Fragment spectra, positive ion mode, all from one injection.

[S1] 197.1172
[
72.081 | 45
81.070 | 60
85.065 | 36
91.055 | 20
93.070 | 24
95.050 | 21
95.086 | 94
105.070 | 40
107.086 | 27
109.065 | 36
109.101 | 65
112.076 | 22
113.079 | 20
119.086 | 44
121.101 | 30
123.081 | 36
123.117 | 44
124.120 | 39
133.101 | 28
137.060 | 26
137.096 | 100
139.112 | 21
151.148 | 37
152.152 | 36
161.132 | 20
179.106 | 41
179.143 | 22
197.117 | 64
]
Precursor loses H2O to 179.106, C2H4O2 to 137.096, CH2O2 + H2O to 133.101, C2H2O3 to 123.117. Small ions: 139.112 C9H15O+, 137.096 C9H13O+, 133.101 C10H13+, 123.117 C9H15+, 123.081 C8H11O+, 121.101 C9H13+, 119.086 C9H11+, 109.101 C8H13+, 109.065 C7H9O+, 107.086 C8H11+, 105.070 C8H9+, 95.086 C7H11+, 95.050 C6H7O+, 93.070 C7H9+, 91.055 C7H7+, 85.065 C5H9O+, 81.070 C6H9+, 72.081 C4H10N+. Possible markers: 91.055 (benzyl or tropylium). Elutes at 9.7 min.

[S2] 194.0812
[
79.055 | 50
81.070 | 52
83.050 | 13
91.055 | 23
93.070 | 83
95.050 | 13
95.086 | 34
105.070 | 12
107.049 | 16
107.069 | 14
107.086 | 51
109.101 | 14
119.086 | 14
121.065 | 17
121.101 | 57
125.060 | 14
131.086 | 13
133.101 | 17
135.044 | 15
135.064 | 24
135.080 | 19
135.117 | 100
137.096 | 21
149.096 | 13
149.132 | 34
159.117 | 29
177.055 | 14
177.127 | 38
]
Best ion formula, uncertain: C10H12NO3+. Elutes at 9.7 min.
Peak assignments: 79.055: C6H7+ loss of C4H5NO3; 81.070: C6H9+ loss of C4H3NO3; 83.050: C5H7O+ loss of C5H5NO2; 91.055: C7H7+ loss of C3H5NO3; 93.070: C7H9+ loss of C3H3NO3; 95.050: C6H7O+ loss of C4H5NO2; 95.086: C7H11+ loss of C3HNO3; 105.070: C8H9+ loss of C2H3NO3; 107.049: C7H7O+ loss of C3H5NO2; 107.086: C8H11+ loss of C2HNO3; 119.086: C9H11+ loss of CHNO3; 121.065: C8H9O+ loss of C2H3NO2; 125.060: C7H9O2+ loss of C3H3NO; 135.044: C8H7O2+ loss of C2H5NO; 135.080: C9H11O+ loss of CHNO2; 177.055: C10H9O3+ loss of NH3

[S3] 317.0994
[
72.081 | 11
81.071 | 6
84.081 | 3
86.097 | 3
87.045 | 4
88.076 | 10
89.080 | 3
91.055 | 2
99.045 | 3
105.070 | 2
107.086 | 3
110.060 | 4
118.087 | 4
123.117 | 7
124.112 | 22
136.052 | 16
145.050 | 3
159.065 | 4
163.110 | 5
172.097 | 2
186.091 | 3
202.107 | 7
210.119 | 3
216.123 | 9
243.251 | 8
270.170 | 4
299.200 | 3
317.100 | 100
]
Small ions: 172.097 C8H14NO3+, 145.050 C6H9O4+, 124.112 C8H14N+, 123.117 C9H15+, 118.087 C5H12NO2+, 110.060 C6H8NO+, 107.086 C8H11+, 105.070 C8H9+, 99.045 C5H7O2+, 91.055 C7H7+, 88.076 C4H10NO+, 87.045 C4H7O2+, 86.097 C5H12N+, 84.081 C5H10N+, 81.071 C6H9+. Elutes at 9.7 min.

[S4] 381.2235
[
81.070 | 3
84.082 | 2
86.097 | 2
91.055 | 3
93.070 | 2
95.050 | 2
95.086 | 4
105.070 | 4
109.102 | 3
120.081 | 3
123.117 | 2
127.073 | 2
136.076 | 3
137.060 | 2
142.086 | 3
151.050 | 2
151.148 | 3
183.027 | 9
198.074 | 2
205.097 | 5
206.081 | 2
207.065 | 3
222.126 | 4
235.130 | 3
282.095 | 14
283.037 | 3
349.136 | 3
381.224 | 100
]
Small ions: 151.148 C11H19+, 142.086 C7H12NO2+, 136.076 C8H10NO+, 123.117 C9H15+, 120.081 C8H10N+, 109.102 C8H13+, 105.070 C8H9+, 95.086 C7H11+, 95.050 C6H7O+, 93.070 C7H9+, 91.055 C7H7+, 86.097 C5H12N+, 81.070 C6H9+. Possible markers: 136.076 (tyrosine immonium), 120.081 (phenylalanine immonium), 91.055 (benzyl or tropylium). Elutes at 9.7 min.

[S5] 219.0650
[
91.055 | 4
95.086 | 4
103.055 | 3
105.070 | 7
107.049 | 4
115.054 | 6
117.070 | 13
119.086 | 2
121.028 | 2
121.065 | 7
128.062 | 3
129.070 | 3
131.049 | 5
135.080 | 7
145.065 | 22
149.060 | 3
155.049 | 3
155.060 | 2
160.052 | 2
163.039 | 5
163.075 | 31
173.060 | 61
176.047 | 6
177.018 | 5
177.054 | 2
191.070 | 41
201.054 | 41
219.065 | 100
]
Ion C12H11O4+, likely [M+H]+ of C12H10O4; structure open. Elutes at 9.7 min.
Structure candidates for C12H10O4 [M+H]+, most likely first: Orthosporinin, CC=Cc1cc2cc(O)cc(O)c2c(=O)o1, p=0.11; other, p=0.89
Peak assignments: 91.055: C7H7+ loss of C5H4O4; 103.055: C8H7+ loss of C4H4O4; 105.070: C8H9+ loss of C4H2O4; 107.049: C7H7O+ loss of C5H4O3; 115.054: C9H7+ loss of C3H4O4; 117.070: C9H9+ loss of C3H2O4; 121.065: C8H9O+ loss of C4H2O3; 129.070: C10H9+ loss of C2H2O4; 131.049: C9H7O+ loss of C3H4O3; 135.080: C9H11O+ loss of C3O3; 145.065: C10H9O+ loss of C2H2O3; 149.060: C9H9O2+ loss of C3H2O2; 155.049: C11H7O+ loss of CH2O2 + H2O; 163.039: C9H7O3+ loss of C3H4O; 163.075: C10H11O2+ loss of C2O2; 173.060: C11H9O2+ loss of CH2O2; 176.047: C10H8O3+•; 177.018: C9H5O4+ loss of C3H6; 191.070: C11H11O3+ loss of CO; 201.054: C12H9O3+ loss of H2O; 219.065: C12H11O4+ (precursor)

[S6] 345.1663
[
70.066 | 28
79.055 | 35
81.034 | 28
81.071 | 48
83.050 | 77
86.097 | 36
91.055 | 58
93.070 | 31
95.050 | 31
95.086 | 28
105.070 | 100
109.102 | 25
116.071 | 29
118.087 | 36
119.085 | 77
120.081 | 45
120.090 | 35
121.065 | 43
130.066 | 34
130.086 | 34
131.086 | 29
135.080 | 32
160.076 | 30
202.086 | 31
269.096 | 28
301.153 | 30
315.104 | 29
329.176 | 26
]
Small ions: 135.080 C9H11O+, 131.086 C10H11+, 130.086 C6H12NO2+, 130.066 C9H8N+, 121.065 C8H9O+, 120.081 C8H10N+, 118.087 C5H12NO2+, 116.071 C5H10NO2+, 109.102 C8H13+, 105.070 C8H9+, 95.086 C7H11+, 95.050 C6H7O+, 93.070 C7H9+, 91.055 C7H7+, 86.097 C5H12N+, 83.050 C5H7O+, 81.071 C6H9+, 79.055 C6H7+. Possible markers: 130.066 (indole methylene), 120.081 (phenylalanine immonium), 91.055 (benzyl or tropylium). Elutes at 9.7 min.

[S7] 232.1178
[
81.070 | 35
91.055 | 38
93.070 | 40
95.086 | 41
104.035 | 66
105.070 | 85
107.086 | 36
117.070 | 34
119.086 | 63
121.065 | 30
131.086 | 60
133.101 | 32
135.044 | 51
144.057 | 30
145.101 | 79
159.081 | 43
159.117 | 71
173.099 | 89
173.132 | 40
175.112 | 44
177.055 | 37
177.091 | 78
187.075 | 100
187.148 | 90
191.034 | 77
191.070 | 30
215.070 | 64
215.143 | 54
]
Best ion formula, uncertain: C10H18NO5+. Another ion of the same compound would help confirm this. Some main peaks are unassigned, so the spectrum may be mixed. Elutes at 9.7 min.

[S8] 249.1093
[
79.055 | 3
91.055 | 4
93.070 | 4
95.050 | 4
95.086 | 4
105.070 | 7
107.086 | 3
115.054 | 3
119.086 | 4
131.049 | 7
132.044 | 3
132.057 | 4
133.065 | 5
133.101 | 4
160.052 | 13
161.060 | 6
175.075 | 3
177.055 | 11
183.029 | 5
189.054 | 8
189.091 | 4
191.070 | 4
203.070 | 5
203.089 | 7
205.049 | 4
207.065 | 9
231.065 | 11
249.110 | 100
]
Ion C12H18NaO4+, likely [M+Na]+ of C12H18O4; structure open. A better scan would help confirm this. Elutes at 9.7 min.
Peak assignments: 79.055: C6H7+ loss of C6H11NaO4; 91.055: C7H7+ loss of C5H11NaO4; 93.070: C7H9+ loss of C5H9NaO4; 95.050: C6H7O+ loss of C6H11NaO3; 95.086: C7H11+ loss of C5H7NaO4; 105.070: C8H9+ loss of C4H9NaO4; 107.086: C8H11+ loss of C4H7NaO4; 115.054: C9H7+ loss of C3H11NaO4; 119.086: C9H11+ loss of C3H7NaO4; 131.049: C9H7O+ loss of C3H11NaO3; 132.057: C9H8O+•; 133.065: C9H9O+ loss of C3H9NaO3; 133.101: C10H13+ loss of C2H5NaO4; 161.060: C10H9O2+ loss of C2H9NaO2; 189.054: C9H10NaO3+ loss of C3H8O; 189.091: C12H13O2+ loss of H5NaO2; 249.110: C12H18NaO4+ (precursor)

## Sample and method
Study organism: Streptomyces
Mass spectrometer: Q Exactive
Study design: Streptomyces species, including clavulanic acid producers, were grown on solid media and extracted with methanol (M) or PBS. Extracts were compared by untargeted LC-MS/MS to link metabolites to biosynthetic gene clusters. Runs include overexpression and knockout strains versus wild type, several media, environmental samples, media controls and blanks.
Sample: extract: methanol
Project: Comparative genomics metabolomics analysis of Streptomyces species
